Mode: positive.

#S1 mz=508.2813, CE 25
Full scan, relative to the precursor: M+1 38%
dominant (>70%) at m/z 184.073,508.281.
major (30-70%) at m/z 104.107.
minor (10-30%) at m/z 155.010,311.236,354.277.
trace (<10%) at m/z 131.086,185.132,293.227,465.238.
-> Probably LPE 22:6, C27H44NO7P, as [M+H-H2O]+. (p = 0.81). Retention time: 596 s.
Annotated peaks: 508.281 = C27H43NO6P+ precursor; 311.236 = C22H31O+; 293.227 = C22H29+; 185.132 = C14H17+; 184.073 = C5H15NO4P+; 155.010 = C3H8O5P+; 131.086 = C10H11+; 104.107 = C5H14NO+

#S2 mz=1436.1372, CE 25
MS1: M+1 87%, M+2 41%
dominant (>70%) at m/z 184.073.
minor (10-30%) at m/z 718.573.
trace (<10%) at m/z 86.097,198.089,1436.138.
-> Probably PC O-32:1, C40H80NO7P, as [2M+H]+. This ion alone may not settle the call. (p = 0.89). Retention time: 611 s.
Annotated peaks: 1436.138 = C80H161N2O14P2+ precursor; 184.073 = C5H15NO4P+

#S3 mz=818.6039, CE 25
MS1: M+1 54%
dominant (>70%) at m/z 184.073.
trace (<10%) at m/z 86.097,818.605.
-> Ion C48H85NO7P+, likely [M+H]+ of C48H84NO7P; structure open. Likely class: Glycerophospholipids. (p = 0.89). Retention time: 597 s.
Annotated peaks: 818.605 = C48H85NO7P+ precursor; 184.073 = C5H15NO4P+

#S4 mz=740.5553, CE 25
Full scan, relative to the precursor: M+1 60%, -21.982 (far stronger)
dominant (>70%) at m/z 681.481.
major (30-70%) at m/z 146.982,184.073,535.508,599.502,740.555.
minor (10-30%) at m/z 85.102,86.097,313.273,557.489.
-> Tentative composition C40H80NNaO7P+. Likely class: Glycerophospholipids. A better scan would help confirm this. (p = 0.83). Retention time: 603 s.
Annotated peaks: 740.555 = C40H80NNaO7P+ precursor; 557.489 = C35H66NaO3+; 146.982 = C2H5NaO4P+; 86.097 = C5H12N+; 85.102 = C6H13+

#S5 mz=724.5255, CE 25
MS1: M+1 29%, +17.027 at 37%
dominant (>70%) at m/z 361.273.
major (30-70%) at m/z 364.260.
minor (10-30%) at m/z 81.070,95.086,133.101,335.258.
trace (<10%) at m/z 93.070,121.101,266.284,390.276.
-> Ion formula C41H75NO7P+; adduct and structure open. Retention time: 605 s.

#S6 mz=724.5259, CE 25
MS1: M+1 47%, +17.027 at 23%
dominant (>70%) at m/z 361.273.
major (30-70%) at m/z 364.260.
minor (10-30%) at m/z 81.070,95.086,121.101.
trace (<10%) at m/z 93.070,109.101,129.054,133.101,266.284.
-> Ion formula C41H75NO7P+; adduct and structure open. Retention time: 611 s.

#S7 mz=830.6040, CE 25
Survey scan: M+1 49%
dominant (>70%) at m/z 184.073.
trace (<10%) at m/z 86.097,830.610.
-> Tentative composition C49H85NO7P+. Retention time: 610 s.
Annotated peaks: 830.610 = C49H85NO7P+ precursor; 184.073 = C5H15NO4P+; 86.097 = C5H12N+

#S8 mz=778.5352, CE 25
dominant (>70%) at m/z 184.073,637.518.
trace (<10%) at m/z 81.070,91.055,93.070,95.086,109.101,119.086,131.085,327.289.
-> Ion formula C44H77NO8P+; adduct and structure open. Retention time: 598 s.

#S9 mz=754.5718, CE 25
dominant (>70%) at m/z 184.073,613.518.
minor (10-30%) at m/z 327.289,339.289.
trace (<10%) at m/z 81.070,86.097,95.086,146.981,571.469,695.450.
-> Tentative composition C43H81NO7P+. The spectrum may be mixed. Retention time: 607 s.
Annotated peaks: 613.518 = C40H69O4+; 339.289 = C21H39O3+; 327.289 = C20H39O3+; 184.073 = C5H15NO4P+; 95.086 = C7H11+; 86.097 = C5H12N+; 81.070 = C6H9+

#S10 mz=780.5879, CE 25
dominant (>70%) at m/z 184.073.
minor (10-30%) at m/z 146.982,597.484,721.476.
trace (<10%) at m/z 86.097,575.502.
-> Tentative composition C45H83NO7P+. The spectrum may be mixed. Retention time: 595 s.
Annotated peaks: 597.484 = C32H70O7P+; 184.073 = C5H15NO4P+; 86.097 = C5H12N+

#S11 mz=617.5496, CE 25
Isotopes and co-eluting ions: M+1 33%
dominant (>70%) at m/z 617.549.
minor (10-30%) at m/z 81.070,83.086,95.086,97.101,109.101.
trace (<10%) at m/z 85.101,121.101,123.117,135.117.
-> Tentative composition C40H73O4+. Retention time: 603 s.
Annotated peaks: 617.549 = C40H73O4+ precursor; 135.117 = C10H15+; 123.117 = C9H15+; 121.101 = C9H13+; 109.101 = C8H13+; 97.101 = C7H13+; 95.086 = C7H11+; 85.101 = C6H13+; 83.086 = C6H11+; 81.070 = C6H9+

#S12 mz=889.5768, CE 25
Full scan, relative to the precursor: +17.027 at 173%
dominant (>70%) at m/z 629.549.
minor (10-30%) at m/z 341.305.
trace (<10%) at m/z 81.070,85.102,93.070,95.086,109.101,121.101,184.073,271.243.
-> A weak lead: PI 38:3, C47H85O13P, [M+H]+. (p = 0.52). Retention time: 597 s.
Annotated peaks: 629.549 = C41H73O4+; 341.305 = C21H41O3+; 121.101 = C9H13+; 109.101 = C8H13+; 95.086 = C7H11+; 93.070 = C7H9+; 81.070 = C6H9+

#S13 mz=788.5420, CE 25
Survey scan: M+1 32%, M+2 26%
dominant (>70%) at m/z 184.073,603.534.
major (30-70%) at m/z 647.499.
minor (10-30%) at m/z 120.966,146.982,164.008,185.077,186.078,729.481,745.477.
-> Ion C42H79NO10P+, likely [M+H]+ of C42H78NO10P; structure open. Retention time: 593 s.

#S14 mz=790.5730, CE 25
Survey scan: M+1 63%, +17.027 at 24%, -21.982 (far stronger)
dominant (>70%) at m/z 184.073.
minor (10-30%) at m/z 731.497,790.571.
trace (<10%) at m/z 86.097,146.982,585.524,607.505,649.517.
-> Tentative composition C44H82NNaO7P+. Likely class: Glycerophospholipids. (p = 0.74). Retention time: 606 s.
Annotated peaks: 790.571 = C44H82NNaO7P+ precursor; 731.497 = C41H73NaO7P+ (loss of C3H9N); 146.982 = C2H5NaO4P+; 86.097 = C5H12N+

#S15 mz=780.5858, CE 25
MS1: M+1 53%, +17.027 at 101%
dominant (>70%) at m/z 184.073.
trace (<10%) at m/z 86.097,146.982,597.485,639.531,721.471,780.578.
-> Ion C45H83NO7P+, likely [M+H]+ of C45H82NO7P; structure open. Likely class: Glycerophospholipids. (p = 0.88). Retention time: 608 s.
Annotated peaks: 597.485 = C32H70O7P+; 184.073 = C5H15NO4P+; 86.097 = C5H12N+

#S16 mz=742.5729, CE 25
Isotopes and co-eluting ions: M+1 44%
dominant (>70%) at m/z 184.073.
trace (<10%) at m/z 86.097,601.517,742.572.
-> Tentative composition C40H82NNaO7P+. This ion alone may not settle the call. (p = 0.76). Retention time: 597 s.

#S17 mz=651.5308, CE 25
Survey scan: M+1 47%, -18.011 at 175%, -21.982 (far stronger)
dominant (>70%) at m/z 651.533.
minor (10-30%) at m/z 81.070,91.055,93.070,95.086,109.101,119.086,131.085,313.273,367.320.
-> Ion C43H71O4+, likely [M+H-H2O]+ of C43H72O5; structure open. Likely class: Glycerolipids. (p = 0.90). Retention time: 611 s.
Annotated peaks: 651.533 = C43H71O4+ precursor; 367.320 = C23H43O3+; 313.273 = C19H37O3+; 131.085 = C10H11+; 119.086 = C9H11+; 109.101 = C8H13+; 95.086 = C7H11+; 93.070 = C7H9+; 91.055 = C7H7+; 81.070 = C6H9+

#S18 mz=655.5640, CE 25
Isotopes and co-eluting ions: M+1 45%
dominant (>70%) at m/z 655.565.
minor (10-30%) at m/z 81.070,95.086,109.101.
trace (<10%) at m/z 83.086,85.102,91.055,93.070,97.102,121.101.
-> Ion C43H75O4+, likely [M+H-H2O]+ of C43H76O5; structure open. Likely class: Glycerolipids. (p = 0.87). Retention time: 605 s.
Annotated peaks: 655.565 = C43H75O4+ precursor; 121.101 = C9H13+; 109.101 = C8H13+; 97.102 = C7H13+; 95.086 = C7H11+; 93.070 = C7H9+; 91.055 = C7H7+; 85.102 = C6H13+; 83.086 = C6H11+; 81.070 = C6H9+

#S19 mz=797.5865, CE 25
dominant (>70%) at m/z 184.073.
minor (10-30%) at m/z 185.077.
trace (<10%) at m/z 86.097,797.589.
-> Tentative composition C45H83NO8P+. Retention time: 598 s.

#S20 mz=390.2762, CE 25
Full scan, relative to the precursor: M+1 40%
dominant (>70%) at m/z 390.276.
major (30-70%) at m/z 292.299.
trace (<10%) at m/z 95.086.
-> Ion formula C20H41NO4P+; adduct and structure open. Retention time: 609 s.

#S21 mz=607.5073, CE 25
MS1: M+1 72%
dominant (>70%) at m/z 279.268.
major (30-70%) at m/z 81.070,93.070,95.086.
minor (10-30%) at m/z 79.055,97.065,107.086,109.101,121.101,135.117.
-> Tentative composition C41H67O3+. Retention time: 593 s.
Annotated peaks: 279.268 = C19H35O+; 135.117 = C10H15+; 121.101 = C9H13+; 109.101 = C8H13+; 107.086 = C8H11+; 97.065 = C6H9O+; 95.086 = C7H11+; 93.070 = C7H9+; 81.070 = C6H9+; 79.055 = C6H7+

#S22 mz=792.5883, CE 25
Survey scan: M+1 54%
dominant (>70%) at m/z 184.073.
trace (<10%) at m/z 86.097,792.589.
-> Probably PC O-38:6, C46H82NO7P, as [M+H]+. (p = 0.87). Retention time: 605 s.
Annotated peaks: 792.589 = C46H83NO7P+ precursor; 184.073 = C5H15NO4P+

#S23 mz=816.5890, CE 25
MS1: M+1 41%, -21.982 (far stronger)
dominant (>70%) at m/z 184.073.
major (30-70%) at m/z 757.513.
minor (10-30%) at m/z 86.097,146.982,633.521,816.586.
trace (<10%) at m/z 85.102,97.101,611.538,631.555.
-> Tentative composition C46H84NNaO7P+. Likely class: Glycerophospholipids. (p = 0.73). Retention time: 611 s.
Annotated peaks: 816.586 = C46H84NNaO7P+ precursor; 757.513 = C43H75NaO7P+ (loss of C3H9N); 611.538 = C39H72NaO3+; 146.982 = C2H5NaO4P+; 86.097 = C5H12N+

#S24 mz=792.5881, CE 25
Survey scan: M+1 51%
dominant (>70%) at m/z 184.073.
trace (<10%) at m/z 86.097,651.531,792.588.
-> Ion C46H83NO7P+, likely [M+H]+ of C46H82NO7P; structure open. Likely class: Glycerophospholipids. (p = 0.89). Retention time: 592 s.
Annotated peaks: 792.588 = C46H83NO7P+ precursor; 184.073 = C5H15NO4P+

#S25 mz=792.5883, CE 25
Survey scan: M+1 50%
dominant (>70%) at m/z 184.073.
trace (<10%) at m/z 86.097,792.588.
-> Probably PC O-38:6, C46H82NO7P, as [M+H]+. (p = 0.87). Retention time: 599 s.
Annotated peaks: 792.588 = C46H83NO7P+ precursor; 184.073 = C5H15NO4P+

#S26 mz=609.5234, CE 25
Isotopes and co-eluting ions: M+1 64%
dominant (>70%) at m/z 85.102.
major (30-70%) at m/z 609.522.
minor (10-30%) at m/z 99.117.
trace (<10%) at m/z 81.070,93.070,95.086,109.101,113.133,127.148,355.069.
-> Tentative composition C41H69O3+. This ion alone may not settle the call. (p = 0.71). Retention time: 610 s.
Annotated peaks: 609.522 = C41H69O3+ precursor; 127.148 = C9H19+; 113.133 = C8H17+; 109.101 = C8H13+; 99.117 = C7H15+; 95.086 = C7H11+; 93.070 = C7H9+; 85.102 = C6H13+; 81.070 = C6H9+

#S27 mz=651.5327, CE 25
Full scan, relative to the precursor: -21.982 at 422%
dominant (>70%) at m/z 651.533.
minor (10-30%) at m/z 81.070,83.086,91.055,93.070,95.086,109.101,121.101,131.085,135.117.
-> Tentative composition C43H71O4+. Retention time: 598 s.
Annotated peaks: 651.533 = C43H71O4+ precursor; 135.117 = C10H15+; 131.085 = C10H11+; 121.101 = C9H13+; 109.101 = C8H13+; 95.086 = C7H11+; 93.070 = C7H9+; 91.055 = C7H7+; 83.086 = C6H11+; 81.070 = C6H9+

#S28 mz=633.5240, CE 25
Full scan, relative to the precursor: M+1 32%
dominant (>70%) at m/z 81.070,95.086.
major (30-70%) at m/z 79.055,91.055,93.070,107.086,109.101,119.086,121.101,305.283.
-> Tentative composition C43H69O3+. Retention time: 600 s.
Annotated peaks: 305.283 = C21H37O+; 121.101 = C9H13+; 119.086 = C9H11+; 109.101 = C8H13+; 107.086 = C8H11+; 95.086 = C7H11+; 93.070 = C7H9+; 91.055 = C7H7+; 81.070 = C6H9+; 79.055 = C6H7+

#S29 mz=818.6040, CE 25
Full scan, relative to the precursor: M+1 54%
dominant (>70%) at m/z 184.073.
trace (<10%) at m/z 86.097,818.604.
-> Ion C48H85NO7P+, likely [M+H]+ of C48H84NO7P; structure open. Likely class: Glycerophospholipids. (p = 0.89). Retention time: 604 s.
Annotated peaks: 818.604 = C48H85NO7P+ precursor; 184.073 = C5H15NO4P+

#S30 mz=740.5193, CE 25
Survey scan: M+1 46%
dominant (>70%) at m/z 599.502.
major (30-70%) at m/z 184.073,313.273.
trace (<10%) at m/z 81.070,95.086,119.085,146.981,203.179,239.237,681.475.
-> Ion formula C41H75NO8P+; adduct and structure open. Retention time: 596 s.

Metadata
Species: Homo sapiens
Acquired on: ABI Sciex 6600 TripleTOF
Strain: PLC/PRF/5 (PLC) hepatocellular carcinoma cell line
Material: Cultured cells
Genotype: wild type
Run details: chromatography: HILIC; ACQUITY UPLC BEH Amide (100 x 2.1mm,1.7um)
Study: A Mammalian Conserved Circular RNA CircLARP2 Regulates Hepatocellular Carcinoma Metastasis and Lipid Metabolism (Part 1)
